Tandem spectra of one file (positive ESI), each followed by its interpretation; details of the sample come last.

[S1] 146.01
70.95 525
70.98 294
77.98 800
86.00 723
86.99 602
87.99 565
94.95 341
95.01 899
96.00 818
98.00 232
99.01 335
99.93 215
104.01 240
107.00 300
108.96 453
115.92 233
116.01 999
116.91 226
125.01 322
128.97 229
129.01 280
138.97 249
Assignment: Likely inorganic or metal-containing ion. A better scan would help confirm this. Confidence 0.74. tR 3.2 min.

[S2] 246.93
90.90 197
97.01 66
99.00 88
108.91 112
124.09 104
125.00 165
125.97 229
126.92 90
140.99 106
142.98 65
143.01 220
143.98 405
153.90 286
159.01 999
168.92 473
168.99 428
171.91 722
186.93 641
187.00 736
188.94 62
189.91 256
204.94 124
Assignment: Likely inorganic or metal-containing ion. A better scan would help confirm this. Confidence 0.64. tR 3.2 min.

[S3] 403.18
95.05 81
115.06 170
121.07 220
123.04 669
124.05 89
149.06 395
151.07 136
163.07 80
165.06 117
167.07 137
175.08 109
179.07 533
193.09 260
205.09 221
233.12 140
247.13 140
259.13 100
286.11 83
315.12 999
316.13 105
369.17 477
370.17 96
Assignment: Best ion formula, uncertain: C22H27O7+. Confidence 0.57. tR 3.3 min.

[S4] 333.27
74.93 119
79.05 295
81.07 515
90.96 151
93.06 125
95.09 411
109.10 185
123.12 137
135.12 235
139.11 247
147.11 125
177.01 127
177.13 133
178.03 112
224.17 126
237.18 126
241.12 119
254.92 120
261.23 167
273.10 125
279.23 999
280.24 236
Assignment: Best ion formula, uncertain: C18H37O5+. tR 3.3 min.

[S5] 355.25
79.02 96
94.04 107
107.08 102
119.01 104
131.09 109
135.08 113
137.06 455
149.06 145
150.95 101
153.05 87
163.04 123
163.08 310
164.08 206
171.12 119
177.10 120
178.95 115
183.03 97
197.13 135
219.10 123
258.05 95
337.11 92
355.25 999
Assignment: Best ion formula, uncertain: C18H36NaO5+. This ion alone may not settle the call. tR 3.3 min.

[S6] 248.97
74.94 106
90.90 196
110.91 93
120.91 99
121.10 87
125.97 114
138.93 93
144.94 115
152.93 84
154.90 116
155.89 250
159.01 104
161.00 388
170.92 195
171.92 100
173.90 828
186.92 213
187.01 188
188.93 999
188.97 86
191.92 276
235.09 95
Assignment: Likely inorganic or metal-containing ion. A better scan would help confirm this. Confidence 0.76. tR 3.4 min.

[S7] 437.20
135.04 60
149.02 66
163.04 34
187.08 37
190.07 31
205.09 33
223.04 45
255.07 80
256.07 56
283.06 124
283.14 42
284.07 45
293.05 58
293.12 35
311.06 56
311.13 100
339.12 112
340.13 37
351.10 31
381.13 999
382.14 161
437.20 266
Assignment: [M+H]+ of C26H28O6; best candidate, uncertain: Artocaprin, COc1cc2oc(-c3ccc(O)cc3O)c(CC=C(C)C)c(=O)c2c(O)c1C=CC(C)C. Confidence 0.58. tR 3.7 min.
Possible structures for C26H28O6 [M+H]+ (probability): Artocaprin, COc1cc2oc(-c3ccc(O)cc3O)c(CC=C(C)C)c(=O)c2c(O)c1C=CC(C)C: 58%; not listed: 42%

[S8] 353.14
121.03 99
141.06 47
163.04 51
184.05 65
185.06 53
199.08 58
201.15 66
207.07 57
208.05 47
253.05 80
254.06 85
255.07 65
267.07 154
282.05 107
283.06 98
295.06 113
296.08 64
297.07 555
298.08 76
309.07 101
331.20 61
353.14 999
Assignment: Best ion formula, uncertain: C21H21O5+. tR 3.7 min.

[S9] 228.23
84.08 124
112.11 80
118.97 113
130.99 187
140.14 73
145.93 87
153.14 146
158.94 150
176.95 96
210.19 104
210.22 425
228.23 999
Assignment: Best ion formula, uncertain: C14H30NO+. A better scan would help confirm this. tR 4.6 min.

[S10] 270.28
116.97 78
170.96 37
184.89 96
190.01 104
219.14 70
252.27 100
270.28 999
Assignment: Best ion formula, uncertain: C17H36NO+. A better scan would help confirm this. tR 5.1 min.

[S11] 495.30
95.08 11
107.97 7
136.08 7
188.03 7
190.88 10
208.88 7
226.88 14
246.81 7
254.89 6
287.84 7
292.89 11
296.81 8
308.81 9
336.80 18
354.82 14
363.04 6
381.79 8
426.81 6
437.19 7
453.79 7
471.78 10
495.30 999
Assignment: The ion is C29H45NaO3P+. This ion alone may not settle the call. tR 5.2 min.

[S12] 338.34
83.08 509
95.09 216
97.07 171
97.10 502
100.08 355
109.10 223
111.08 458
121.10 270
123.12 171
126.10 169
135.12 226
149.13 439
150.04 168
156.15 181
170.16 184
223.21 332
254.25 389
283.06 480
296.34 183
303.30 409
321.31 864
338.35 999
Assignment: C22H44NO+; most likely C22H43NO as [M+H]+. No structure assigned. Confidence 0.75. tR 5.3 min.

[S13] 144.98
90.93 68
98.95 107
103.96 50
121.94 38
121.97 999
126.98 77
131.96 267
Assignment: Likely inorganic or metal-containing ion. Confidence 0.80. tR 5.3 min.

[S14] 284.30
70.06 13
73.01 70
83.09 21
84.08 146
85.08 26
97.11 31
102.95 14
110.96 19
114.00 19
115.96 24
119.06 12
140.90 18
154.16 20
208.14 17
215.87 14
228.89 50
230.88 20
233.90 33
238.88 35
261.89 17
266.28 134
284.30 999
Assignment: C18H38NO+; most likely C18H37NO as [M+H]+. No structure assigned. tR 5.4 min.

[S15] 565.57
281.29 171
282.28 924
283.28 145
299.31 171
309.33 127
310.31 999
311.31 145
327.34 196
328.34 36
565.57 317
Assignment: Tentatively N-[2-(hexadecanoylamino)ethyl]octadecanamide, CCCCCCCCCCCCCCCCCC(=O)NCCNC(=O)CCCCCCCCCCCCCCC or a related isomer (C36H72N2O2, [M+H]+). A better scan would help confirm this. Confidence 0.69. tR 5.6 min.
Possible structures for C36H72N2O2 [M+H]+ (probability): N-[2-(hexadecanoylamino)ethyl]octadecanamide, CCCCCCCCCCCCCCCCCC(=O)NCCNC(=O)CCCCCCCCCCCCCCC: 69%; not listed: 31%

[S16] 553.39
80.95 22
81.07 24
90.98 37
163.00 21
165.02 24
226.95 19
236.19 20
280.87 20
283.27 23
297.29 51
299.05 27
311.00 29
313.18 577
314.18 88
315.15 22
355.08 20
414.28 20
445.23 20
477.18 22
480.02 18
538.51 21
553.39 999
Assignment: Tentatively vitamin e succinate, Cc1c(C)c2c(c(C)c1OC(=O)CCC(=O)O)CCC(C)(CCCC(C)CCCC(C)CCCC(C)C)O2 or a related isomer (C33H54O5, [M+Na]+). A better scan would help confirm this. Confidence 0.57. tR 5.8 min.
Possible structures for C33H54O5 [M+Na]+ (probability): vitamin e succinate, Cc1c(C)c2c(c(C)c1OC(=O)CCC(=O)O)CCC(C)(CCCC(C)CCCC(C)CCCC(C)C)O2: 57%; CC(=O)Oc1c(C)c(C)c2c(c1C)CC(OC(C)=O)C(C)(CCCC(C)CCCC(C)CCCC(C)C)O2: 3%; CC(=O)OCC(=O)Oc1c(C)c(C)c2c(c1C)CCC(C)(CCCC(C)CCCC(C)CCCC(C)C)O2: 3%; not listed: 37%

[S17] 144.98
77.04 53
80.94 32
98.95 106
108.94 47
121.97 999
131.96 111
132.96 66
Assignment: Probably not a sample metabolite as such: chromium adduct ion, CrC2H7NO3+. A better scan would help confirm this. Confidence 0.71. tR 6.8 min.

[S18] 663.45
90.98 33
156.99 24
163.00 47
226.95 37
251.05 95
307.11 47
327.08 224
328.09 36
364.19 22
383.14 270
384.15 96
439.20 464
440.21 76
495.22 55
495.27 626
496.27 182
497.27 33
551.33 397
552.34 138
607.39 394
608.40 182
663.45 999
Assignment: Likely Tris(2,4-di-tert-butylphenyl)phosphate, CC(C)(C)c1ccc(OP(=O)(Oc2ccc(C(C)(C)C)cc2C(C)(C)C)Oc2ccc(C(C)(C)C)cc2C(C)(C)C)c(C(C)(C)C)c1 (C42H63O4P, [M+H]+). Class: Organic phosphoric acids and derivatives. Confidence 0.80. tR 6.9 min.
Possible structures for C42H63O4P [M+H]+ (probability): Tris(2,4-di-tert-butylphenyl)phosphate, CC(C)(C)c1ccc(OP(=O)(Oc2ccc(C(C)(C)C)cc2C(C)(C)C)Oc2ccc(C(C)(C)C)cc2C(C)(C)C)c(C(C)(C)C)c1: 80%; not listed: 20%

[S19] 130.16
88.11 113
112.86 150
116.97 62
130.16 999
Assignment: The ion is C8H20N+. tR 7.1 min.

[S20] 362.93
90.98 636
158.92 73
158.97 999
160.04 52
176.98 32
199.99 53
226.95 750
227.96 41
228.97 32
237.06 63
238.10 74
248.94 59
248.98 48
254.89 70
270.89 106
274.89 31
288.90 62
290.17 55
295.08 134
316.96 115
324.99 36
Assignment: Likely inorganic or metal-containing ion. Confidence 0.80. tR 7.2 min.

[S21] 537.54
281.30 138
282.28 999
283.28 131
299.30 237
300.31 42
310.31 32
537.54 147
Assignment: Tentatively N-[2-(hexadecanoylamino)ethyl]hexadecanamide, CCCCCCCCCCCCCCCC(=O)NCCNC(=O)CCCCCCCCCCCCCCC or a related isomer (C34H68N2O2, [M+H]+). Class: Fatty Acyls. Confidence 0.68. tR 7.2 min.
Possible structures for C34H68N2O2 [M+H]+ (probability): N-[2-(hexadecanoylamino)ethyl]hexadecanamide, CCCCCCCCCCCCCCCC(=O)NCCNC(=O)CCCCCCCCCCCCCCC: 68%; not listed: 32%

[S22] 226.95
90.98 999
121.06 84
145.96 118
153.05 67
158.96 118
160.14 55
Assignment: Probably not a sample metabolite as such: salt cluster ion, C3HO4F3Na3+. A better scan would help confirm this. Confidence 0.90. tR 7.3 min.

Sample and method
Mass spectrometer: Maxis II HD Bruker q-TOF
Run details: run type: standard
Project: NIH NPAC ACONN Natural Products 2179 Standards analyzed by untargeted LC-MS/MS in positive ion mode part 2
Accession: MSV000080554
